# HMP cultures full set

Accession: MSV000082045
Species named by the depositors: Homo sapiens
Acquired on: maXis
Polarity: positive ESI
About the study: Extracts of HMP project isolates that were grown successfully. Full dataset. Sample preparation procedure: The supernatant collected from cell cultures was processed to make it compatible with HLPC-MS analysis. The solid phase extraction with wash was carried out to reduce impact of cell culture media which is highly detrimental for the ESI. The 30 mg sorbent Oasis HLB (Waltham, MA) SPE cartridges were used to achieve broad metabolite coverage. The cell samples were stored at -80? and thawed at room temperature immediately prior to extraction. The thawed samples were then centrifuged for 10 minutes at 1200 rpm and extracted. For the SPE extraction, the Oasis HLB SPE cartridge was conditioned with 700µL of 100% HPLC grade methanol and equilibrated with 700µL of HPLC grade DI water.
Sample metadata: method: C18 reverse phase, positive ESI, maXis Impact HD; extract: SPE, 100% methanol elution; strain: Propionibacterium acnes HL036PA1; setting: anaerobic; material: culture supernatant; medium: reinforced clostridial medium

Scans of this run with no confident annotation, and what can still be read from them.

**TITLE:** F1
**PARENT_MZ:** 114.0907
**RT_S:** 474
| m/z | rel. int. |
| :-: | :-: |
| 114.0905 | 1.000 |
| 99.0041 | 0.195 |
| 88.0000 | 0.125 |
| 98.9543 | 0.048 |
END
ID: Ion formula probably C6H12NO+.

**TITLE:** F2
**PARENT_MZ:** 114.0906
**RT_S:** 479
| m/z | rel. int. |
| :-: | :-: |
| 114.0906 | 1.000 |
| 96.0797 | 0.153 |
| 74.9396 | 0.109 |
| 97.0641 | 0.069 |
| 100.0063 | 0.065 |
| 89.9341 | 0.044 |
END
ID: Likely formula C6H11NO ([M+H]+, ion C6H12NO+).
Peaks:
  96.0797 C6H10N+ (loss of H2O)
  97.0641 C6H9O+ (loss of NH3)
  114.0906 C6H12NO+ precursor
Structure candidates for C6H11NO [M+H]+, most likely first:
  8% 5-imino-3-methylpent-1-en-2-ol, C=C(O)C(C)CC=N
  8% Caprolactam, OC1=NCCCCC1
  4% NC1C=CCCC1O (in silico)
  80% none of these

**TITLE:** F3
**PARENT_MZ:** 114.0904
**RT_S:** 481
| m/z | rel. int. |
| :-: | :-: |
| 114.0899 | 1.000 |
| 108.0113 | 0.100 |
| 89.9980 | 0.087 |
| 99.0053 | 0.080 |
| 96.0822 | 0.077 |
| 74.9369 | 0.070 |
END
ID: Ion formula probably C6H12NO+. This scan alone may not settle the call.

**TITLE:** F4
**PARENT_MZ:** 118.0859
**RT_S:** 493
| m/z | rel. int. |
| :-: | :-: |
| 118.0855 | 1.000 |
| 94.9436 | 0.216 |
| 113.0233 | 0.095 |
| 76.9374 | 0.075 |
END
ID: Ion formula C5H12NO2+; adduct and structure open.

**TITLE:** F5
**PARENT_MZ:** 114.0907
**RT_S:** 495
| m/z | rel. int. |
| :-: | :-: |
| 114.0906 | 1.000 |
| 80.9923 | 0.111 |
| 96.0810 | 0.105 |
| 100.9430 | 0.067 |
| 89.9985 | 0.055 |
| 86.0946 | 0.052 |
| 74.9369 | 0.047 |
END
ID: Ion formula probably C6H12NO+. This scan alone may not settle the call.

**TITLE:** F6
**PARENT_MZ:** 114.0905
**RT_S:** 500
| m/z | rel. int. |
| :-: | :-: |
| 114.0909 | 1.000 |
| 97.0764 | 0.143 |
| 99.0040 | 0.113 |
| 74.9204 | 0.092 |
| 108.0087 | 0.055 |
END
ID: Ion formula probably C6H12NO+.

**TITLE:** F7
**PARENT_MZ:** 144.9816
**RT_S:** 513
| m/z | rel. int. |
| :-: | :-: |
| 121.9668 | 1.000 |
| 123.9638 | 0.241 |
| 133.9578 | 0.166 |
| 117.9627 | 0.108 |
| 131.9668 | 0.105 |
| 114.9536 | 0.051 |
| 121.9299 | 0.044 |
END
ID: Likely inorganic or metal-containing ion.

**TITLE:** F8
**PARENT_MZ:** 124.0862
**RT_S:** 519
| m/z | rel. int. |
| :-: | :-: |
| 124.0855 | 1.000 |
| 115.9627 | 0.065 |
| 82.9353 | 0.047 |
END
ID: Ion formula C6H10N3+; adduct and structure open. This scan alone may not settle the call.
